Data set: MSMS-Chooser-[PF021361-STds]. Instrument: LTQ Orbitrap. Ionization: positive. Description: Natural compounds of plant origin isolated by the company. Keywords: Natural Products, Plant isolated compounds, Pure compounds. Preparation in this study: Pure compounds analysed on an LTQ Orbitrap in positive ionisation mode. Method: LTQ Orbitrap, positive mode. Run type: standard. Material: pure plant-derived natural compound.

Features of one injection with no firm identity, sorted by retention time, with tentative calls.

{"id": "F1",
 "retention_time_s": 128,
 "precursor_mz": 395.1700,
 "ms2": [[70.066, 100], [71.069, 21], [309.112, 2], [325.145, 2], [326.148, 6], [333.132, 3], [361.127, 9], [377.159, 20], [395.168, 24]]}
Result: Ion C23H24NO5+, likely [M+H]+ of C23H23NO5; structure open. What was isolated is the M+1 isotope of that ion. (p = 0.80)

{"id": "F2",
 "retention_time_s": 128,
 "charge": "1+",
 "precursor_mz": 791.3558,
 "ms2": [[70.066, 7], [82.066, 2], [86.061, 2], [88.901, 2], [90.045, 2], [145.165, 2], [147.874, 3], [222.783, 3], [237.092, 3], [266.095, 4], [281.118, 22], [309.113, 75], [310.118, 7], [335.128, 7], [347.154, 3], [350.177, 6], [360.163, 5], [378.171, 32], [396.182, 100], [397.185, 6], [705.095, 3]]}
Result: Best ion formula, uncertain: C46H51N2O10+. Another ion of the same compound would help confirm this. (p = 0.82).
Peaks:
- 70.066: C4H8N+
- 266.095: C20H12N+
- 281.118: C18H17O3+
- 309.113: C19H17O4+
- 335.128: C21H19O4+
- 350.177: C22H24NO3+
- 378.171: C23H24NO4+
- 396.182: C23H26NO5+

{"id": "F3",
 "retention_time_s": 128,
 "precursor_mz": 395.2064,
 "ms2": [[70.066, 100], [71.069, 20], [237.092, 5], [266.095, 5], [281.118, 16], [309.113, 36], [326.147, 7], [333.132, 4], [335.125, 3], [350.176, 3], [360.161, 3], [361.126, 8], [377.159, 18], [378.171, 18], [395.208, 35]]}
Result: Ion formula C24H28NO4+; adduct and structure open. Likely class: Phenanthrenes and derivatives. What was isolated is the M+1 isotope of that ion. (p = 0.94)

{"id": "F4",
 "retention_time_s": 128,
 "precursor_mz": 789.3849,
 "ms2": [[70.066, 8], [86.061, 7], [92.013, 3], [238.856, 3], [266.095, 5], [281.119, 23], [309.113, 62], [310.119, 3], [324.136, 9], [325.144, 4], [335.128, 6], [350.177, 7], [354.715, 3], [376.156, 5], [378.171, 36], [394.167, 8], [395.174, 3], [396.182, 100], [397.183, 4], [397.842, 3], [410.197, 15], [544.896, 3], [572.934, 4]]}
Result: Fragments with one fitting formula: 86.061 C4H8NO+, 70.066 C4H8N+.

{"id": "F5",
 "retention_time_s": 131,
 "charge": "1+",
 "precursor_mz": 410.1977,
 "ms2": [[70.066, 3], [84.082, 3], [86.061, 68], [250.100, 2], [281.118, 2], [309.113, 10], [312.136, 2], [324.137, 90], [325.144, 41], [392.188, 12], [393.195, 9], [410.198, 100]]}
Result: Ion C24H28NO5+, likely [M+H]+ of C24H27NO5; structure open. (p = 0.97).
Ranked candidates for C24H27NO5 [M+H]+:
- COc1cc2c(cc1OC)-c1cc(OC)c(OC)cc1C1CN3CCCC3(O)C=C21 0.08
- COc1cc2c3c(c4cc(OC)c(OC)cc4c2cc1OC)C[N+]1([O-])CCCC1C3 0.06
- other 0.86
Peaks:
- 86.061: C4H8NO+
- 309.113: C19H17O4+ (C5H11NO lost)
- 324.137: C23H18NO+ (CH10O4 lost)
- 325.144: C20H21O4+ (C4H7NO lost)
- 392.188: C24H26NO4+ (H2O lost)
- 410.198: precursor

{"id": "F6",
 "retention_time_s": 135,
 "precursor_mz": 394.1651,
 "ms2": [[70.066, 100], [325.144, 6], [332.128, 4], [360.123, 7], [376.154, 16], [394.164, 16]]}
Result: Ion C23H24NO5+, likely [M+H]+ of C23H23NO5; structure open. (p = 0.86).
Peaks:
- 70.066: C4H8N+
- 325.144: C20H21O4+ (C3H3NO lost)
- 360.123: C22H18NO4+ (CH6O lost)
- 376.154: C23H22NO4+ (H2O lost)
- 394.164: precursor

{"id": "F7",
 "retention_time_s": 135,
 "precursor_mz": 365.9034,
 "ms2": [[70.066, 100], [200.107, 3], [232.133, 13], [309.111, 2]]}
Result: Reads as inorganic or metal-containing ion. This scan alone may not settle the call. (p = 0.72)

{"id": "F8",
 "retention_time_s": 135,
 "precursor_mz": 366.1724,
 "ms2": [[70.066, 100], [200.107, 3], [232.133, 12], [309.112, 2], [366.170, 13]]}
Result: Candidate ion formulas, none certain: C22H24NO4+ (95% of fragment height). If right, neutral C22H23NO4, [M+H]+. If C22H24NO4+: fragments: 232.133 C14H18NO2+, 70.066 C4H8N+.

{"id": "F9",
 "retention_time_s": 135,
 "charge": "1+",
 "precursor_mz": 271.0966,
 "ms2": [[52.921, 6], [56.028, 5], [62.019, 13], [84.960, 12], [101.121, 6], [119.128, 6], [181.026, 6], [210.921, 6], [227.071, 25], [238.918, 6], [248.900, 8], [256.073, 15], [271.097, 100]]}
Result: Best ion formula, uncertain: C16H15O4+. Possibly formed in the source.

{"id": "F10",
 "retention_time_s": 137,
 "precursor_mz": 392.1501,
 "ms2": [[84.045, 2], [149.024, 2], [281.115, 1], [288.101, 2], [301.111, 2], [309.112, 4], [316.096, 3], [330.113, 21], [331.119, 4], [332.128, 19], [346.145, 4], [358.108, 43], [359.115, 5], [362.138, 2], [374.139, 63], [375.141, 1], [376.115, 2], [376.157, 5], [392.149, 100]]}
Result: Best ion formula, uncertain: C23H22NO5+. (p = 0.82).
Peaks:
- 309.112: C19H17O4+ (C4H5NO lost)
- 316.096: C20H14NO3+ (C3H8O2 lost)
- 330.113: C21H16NO3+ (C2H6O2 lost)
- 332.128: C21H18NO3+ (C2H4O2 lost)
- 346.145: C22H20NO3+ (CH2O2 lost)
- 358.108: C22H16NO4+ (CH6O lost)
- 374.139: C23H20NO4+ (H2O lost)
- 392.149: precursor

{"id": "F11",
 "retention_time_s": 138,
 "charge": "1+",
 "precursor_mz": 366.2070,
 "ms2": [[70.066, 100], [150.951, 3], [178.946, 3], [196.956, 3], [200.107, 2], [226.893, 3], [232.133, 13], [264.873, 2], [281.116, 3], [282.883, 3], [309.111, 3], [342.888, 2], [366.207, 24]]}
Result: Best ion formula, uncertain: C23H28NO3+. (p = 0.51).
Peaks:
- 70.066: C4H8N+
- 232.133: C14H18NO2+ (C9H10O lost)
- 366.207: precursor

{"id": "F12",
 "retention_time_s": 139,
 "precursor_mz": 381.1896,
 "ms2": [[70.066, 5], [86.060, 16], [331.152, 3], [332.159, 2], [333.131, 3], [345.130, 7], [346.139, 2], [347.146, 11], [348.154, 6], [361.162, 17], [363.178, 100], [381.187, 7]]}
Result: Best ion formula, uncertain: C23H26NO4+. What was isolated is the M+1 isotope of that ion.

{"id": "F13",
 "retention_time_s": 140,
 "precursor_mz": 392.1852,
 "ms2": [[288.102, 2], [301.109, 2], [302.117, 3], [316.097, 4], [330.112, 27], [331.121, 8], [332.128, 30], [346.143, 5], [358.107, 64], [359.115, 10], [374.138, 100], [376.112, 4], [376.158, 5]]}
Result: Ion formula C24H26NO4+; adduct and structure open. Another ion of the same compound would help confirm this.

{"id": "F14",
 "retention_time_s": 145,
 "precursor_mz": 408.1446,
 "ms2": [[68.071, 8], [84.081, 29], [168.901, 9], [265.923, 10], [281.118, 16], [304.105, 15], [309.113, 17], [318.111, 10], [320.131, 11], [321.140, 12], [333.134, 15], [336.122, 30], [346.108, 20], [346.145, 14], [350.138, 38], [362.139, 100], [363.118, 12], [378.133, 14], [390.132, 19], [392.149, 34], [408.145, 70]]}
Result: Best ion formula, uncertain: C23H22NO6+. (p = 0.72).
Peaks:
- 84.081: C5H10N+
- 281.118: C18H17O3+ (C5H5NO3 lost)
- 309.113: C19H17O4+ (C4H5NO2 lost)
- 318.111: C20H16NO3+ (C3H6O3 lost)
- 320.131: C20H18NO3+ (C3H4O3 lost)
- 336.122: C20H18NO4+ (C3H4O2 lost)
- 346.108: C21H16NO4+ (C2H6O2 lost)
- 346.145: C22H20NO3+ (CH2O3 lost)
- 350.138: C21H20NO4+ (C2H2O2 lost)
- 362.139: C22H20NO4+ (CH2O2 lost)
- 378.133: C22H20NO5+ (CH2O lost)
- 390.132: C23H20NO5+ (H2O lost)
- 408.145: precursor

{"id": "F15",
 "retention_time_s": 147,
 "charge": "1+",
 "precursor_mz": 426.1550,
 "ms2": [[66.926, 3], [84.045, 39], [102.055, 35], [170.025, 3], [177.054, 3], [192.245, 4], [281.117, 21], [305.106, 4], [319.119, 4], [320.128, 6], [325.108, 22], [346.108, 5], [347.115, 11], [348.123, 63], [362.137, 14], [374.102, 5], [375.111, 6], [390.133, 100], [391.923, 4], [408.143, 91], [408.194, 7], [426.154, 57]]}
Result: Best ion formula, uncertain: C23H24NO7+. (p = 0.54).
Peaks:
- 84.045: C4H6NO+
- 102.055: C4H8NO2+
- 281.117: C18H17O3+ (C5H7NO4 lost)
- 320.128: C20H18NO3+ (C3H6O4 lost)
- 325.108: C19H17O5+ (C4H7NO2 lost)
- 346.108: C21H16NO4+ (C2H8O3 lost)
- 348.123: C21H18NO4+ (C2H6O3 lost)
- 362.137: C22H20NO4+ (CH2O2 + H2O lost)
- 374.102: C22H16NO5+ (CH8O2 lost)
- 390.133: C23H20NO5+ (2 H2O lost)
- 408.143: C23H22NO6+ (H2O lost)
- 426.154: precursor

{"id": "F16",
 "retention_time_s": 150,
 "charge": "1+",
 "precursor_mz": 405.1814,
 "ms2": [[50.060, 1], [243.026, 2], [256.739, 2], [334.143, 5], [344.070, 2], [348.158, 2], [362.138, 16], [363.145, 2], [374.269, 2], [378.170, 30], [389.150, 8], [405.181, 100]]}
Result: Losses from the precursor: HCN to 378.170. Candidate ion formulas, none certain: C24H25N2O4+ (73% of fragment height).

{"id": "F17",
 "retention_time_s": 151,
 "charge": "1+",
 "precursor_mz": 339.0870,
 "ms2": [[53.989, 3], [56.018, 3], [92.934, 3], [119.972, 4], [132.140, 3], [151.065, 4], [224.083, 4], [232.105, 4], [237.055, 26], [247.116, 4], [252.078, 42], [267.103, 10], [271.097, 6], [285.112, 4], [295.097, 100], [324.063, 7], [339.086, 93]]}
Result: Losses from the precursor: CO2 to 295.097.

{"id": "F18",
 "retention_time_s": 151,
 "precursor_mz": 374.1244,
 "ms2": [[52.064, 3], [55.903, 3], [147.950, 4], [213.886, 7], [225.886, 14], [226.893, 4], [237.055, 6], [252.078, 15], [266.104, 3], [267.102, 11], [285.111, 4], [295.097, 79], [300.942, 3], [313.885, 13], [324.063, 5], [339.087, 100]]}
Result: Losses from the precursor: H2O + NH3 to 339.087. Candidate ion formulas, none certain: C19H20NO7+ (64% of fragment height). If C19H20NO7+: fragment formulas: 339.087 C19H15O6+, 295.097 C18H15O4+, 267.102 C17H15O3+, 237.055 C15H9O3+.

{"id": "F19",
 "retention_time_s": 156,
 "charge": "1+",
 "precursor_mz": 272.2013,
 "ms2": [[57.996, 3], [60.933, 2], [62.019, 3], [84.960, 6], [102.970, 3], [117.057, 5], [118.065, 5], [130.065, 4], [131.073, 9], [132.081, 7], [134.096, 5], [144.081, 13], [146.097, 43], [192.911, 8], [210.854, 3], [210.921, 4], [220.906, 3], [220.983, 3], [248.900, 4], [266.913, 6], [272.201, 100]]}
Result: Ion formula C18H26NO+; adduct and structure open. (p = 0.94).
Ranked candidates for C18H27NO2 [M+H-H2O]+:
- Alifedrine, CC(NCCC(=O)C1CCCCC1)C(O)c1ccccc1 0.29
- other 0.71
Peaks:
- 118.065: C8H8N+ (C10H18O lost)
- 130.065: C9H8N+ (C9H18O lost)
- 132.081: C9H10N+ (C9H16O lost)
- 134.096: C9H12N+ (C9H14O lost)
- 144.081: C10H10N+ (C8H16O lost)
- 146.097: C10H12N+ (C8H14O lost)
- 272.201: precursor
